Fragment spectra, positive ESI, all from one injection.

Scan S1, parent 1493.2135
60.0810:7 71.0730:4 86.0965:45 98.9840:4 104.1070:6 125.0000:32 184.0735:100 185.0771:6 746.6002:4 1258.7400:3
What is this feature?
Fragments with one fitting formula: 104.1070 C5H14NO+, 86.0965 C5H12N+, 60.0810 C3H10N+. tR 9.1 min.

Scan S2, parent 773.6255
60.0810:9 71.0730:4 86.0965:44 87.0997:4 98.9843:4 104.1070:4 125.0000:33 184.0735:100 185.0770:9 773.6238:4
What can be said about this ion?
Fragments with one fitting formula: 86.0965 C5H12N+, 60.0810 C3H10N+. tR 9.0 min.

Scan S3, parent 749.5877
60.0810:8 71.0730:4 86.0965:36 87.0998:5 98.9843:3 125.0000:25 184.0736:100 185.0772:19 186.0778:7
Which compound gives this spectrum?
Fragments with one fitting formula: 86.0965 C5H12N+, 60.0810 C3H10N+. tR 9.1 min.

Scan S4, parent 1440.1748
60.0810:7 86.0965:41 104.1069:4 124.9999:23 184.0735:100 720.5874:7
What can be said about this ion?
Fragments with one fitting formula: 86.0965 C5H12N+, 60.0810 C3H10N+. tR 9.1 min.

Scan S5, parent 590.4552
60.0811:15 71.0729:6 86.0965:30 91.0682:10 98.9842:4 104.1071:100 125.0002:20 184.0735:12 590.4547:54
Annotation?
Fragments with one fitting formula: 86.0965 C5H12N+, 60.0811 C3H10N+. tR 9.1 min.

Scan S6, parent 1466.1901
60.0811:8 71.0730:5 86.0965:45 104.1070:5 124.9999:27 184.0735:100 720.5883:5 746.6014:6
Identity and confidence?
Fragments with one fitting formula: 104.1070 C5H14NO+, 86.0965 C5H12N+, 60.0811 C3H10N+. tR 9.2 min.

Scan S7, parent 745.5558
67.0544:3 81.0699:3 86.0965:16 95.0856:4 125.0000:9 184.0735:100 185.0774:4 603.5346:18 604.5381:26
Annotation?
Best ion formula, uncertain: C41H79NO8P+. What was isolated is the M+1 isotope of that ion. (p = 0.82). tR 9.2 min.

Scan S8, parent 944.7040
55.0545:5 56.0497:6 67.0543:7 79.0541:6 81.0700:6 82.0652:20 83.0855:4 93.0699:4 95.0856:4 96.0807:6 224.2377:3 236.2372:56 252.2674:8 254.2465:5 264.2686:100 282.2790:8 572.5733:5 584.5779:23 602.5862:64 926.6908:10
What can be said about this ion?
Composition C52H98NO13+; not identified further. tR 9.0 min.

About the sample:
Sample origin: Homo sapiens
Instrument: Q Exactive
Run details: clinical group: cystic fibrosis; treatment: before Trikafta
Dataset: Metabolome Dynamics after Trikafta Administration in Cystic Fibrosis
Keywords: Cystic fibrosis, TRIKAFTA
MassIVE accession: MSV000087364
